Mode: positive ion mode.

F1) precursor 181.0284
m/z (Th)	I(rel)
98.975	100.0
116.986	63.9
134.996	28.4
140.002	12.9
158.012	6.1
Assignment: Probably not a sample metabolite as such: calcium adduct ion, CaC6H9N2O2+. RT 3.2 min.

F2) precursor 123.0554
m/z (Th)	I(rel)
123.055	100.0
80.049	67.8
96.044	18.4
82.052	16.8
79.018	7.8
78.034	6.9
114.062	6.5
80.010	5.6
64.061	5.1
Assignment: Tentatively Nicotinamide, NC(=O)c1cccnc1 or a related isomer (C6H6N2O, [M+H]+). Class: Pyridines and derivatives. RT 3.3 min.
Peak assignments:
  78.034 C5H4N+ loss of CH3NO
  79.018 C5H3O+ loss of CH4N2
  80.049 C5H6N+ loss of HNCO
  96.044 C5H6NO+ loss of HCN
  123.055 C6H7N2O+ precursor
Ranked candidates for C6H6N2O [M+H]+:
  Nicotinamide, NC(=O)c1cccnc1 42%
  Isonicotinamide, NC(=O)c1ccncc1 6%
  other 52%

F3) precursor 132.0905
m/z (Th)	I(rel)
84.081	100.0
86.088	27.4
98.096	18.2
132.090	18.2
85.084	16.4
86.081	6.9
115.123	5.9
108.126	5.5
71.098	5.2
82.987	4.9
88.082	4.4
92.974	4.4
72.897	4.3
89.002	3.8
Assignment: Low-mass fragments fit 84.081 C5H10N+. Possible markers: 84.081 (lysine or pipecolate immonium). RT 3.3 min.

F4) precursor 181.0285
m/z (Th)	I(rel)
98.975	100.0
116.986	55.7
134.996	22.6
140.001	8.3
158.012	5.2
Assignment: Probably not a sample metabolite as such: calcium adduct ion, CaC6H9N2O2+. RT 3.3 min.

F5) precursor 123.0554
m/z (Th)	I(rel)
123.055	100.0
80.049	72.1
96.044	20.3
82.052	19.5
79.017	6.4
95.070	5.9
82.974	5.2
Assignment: [M+H]+ of C6H6N2O; best candidate, uncertain: Nicotinamide, NC(=O)c1cccnc1. Class: Pyridines and derivatives. RT 3.3 min.
Peak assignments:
  79.017 C5H3O+ loss of CH4N2
  80.049 C5H6N+ loss of HNCO
  96.044 C5H6NO+ loss of HCN
  123.055 C6H7N2O+ precursor
Ranked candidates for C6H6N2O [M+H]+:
  Nicotinamide, NC(=O)c1cccnc1 61%
  Isonicotinamide, NC(=O)c1ccncc1 32%
  other 7%

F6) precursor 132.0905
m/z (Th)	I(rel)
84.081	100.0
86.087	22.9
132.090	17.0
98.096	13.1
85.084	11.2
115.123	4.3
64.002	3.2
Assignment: Low-mass fragments fit 84.081 C5H10N+. Possible markers: 84.081 (lysine or pipecolate immonium). RT 3.4 min.

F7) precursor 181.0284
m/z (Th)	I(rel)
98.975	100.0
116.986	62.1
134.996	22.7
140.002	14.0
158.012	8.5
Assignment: Probably not a sample metabolite as such: calcium adduct ion, CaC6H9N2O2+. RT 3.4 min.

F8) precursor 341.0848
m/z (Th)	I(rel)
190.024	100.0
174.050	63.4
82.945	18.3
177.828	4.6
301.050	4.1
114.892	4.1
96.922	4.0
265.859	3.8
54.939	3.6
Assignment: Candidate ion formulas, none certain: C13H18NaO9+ 0.09. RT 3.4 min.

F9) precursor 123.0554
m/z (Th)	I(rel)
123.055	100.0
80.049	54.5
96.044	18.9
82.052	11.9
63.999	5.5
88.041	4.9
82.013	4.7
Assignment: [M+H]+ of C6H6N2O; best candidate, uncertain: Nicotinamide, NC(=O)c1cccnc1. RT 3.4 min.
Peak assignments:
  80.049 C5H6N+ loss of HNCO
  96.044 C5H6NO+ loss of HCN
  123.055 C6H7N2O+ precursor
Ranked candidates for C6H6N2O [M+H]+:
  Nicotinamide, NC(=O)c1cccnc1 61%
  Isonicotinamide, NC(=O)c1ccncc1 32%
  other 7%

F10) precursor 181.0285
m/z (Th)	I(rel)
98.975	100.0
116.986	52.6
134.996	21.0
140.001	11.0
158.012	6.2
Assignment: Probably not a sample metabolite as such: calcium adduct ion, CaC6H9N2O2+. RT 3.5 min.

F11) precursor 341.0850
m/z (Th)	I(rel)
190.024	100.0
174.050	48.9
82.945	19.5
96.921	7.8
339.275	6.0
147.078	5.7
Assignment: Candidate ion formulas, none certain: C13H18NaO9+ 0.12. RT 3.5 min.

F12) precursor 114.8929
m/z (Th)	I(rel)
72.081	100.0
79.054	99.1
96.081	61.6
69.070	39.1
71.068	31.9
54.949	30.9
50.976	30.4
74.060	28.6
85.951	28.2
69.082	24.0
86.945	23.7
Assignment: Unknown. RT 3.6 min.

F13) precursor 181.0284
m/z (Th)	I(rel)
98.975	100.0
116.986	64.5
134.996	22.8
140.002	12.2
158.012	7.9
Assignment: Probably not a sample metabolite as such: calcium adduct ion, CaC6H9N2O2+. RT 3.6 min.

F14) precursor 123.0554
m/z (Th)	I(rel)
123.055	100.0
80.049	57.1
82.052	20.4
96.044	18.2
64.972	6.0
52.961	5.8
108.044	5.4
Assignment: [M+H]+ of C6H6N2O; best candidate, uncertain: Nicotinamide, NC(=O)c1cccnc1. RT 3.6 min.
Peak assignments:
  80.049 C5H6N+ loss of HNCO
  96.044 C5H6NO+ loss of HCN
  123.055 C6H7N2O+ precursor
Ranked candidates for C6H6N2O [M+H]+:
  Nicotinamide, NC(=O)c1cccnc1 61%
  Isonicotinamide, NC(=O)c1ccncc1 29%
  other 10%

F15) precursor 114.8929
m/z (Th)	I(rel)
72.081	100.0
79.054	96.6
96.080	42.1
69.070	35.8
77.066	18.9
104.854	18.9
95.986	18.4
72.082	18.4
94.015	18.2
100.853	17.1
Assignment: Unknown. RT 3.6 min.

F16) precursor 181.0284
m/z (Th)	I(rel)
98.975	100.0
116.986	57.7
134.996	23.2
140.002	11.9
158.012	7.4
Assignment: Probably not a sample metabolite as such: calcium adduct ion, CaC6H9N2O2+. RT 3.7 min.

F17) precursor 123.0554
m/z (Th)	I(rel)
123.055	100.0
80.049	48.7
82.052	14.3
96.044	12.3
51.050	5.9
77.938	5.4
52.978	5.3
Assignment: [M+H]+ of C6H6N2O; best candidate, uncertain: Nicotinamide, NC(=O)c1cccnc1. RT 3.7 min.
Peak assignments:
  80.049 C5H6N+ loss of HNCO
  96.044 C5H6NO+ loss of HCN
  123.055 C6H7N2O+ precursor
Ranked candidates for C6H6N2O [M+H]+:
  Nicotinamide, NC(=O)c1cccnc1 61%
  Isonicotinamide, NC(=O)c1ccncc1 29%
  other 10%

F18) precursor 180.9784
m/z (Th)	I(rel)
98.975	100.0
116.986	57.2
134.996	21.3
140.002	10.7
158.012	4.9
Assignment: Reads as inorganic or metal-containing ion. RT 3.7 min.

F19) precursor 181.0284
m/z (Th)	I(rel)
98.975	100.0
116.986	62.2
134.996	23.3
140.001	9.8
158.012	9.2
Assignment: Probably not a sample metabolite as such: calcium adduct ion, CaC6H9N2O2+. RT 3.8 min.

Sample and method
Instrument: Thermo Fusion
Run details: run type: standard; material: metabolite standards; method: positive ion mode
Study: THSTI Mass Spectral Library for Metabolomics
Keywords: metabolomics, standards
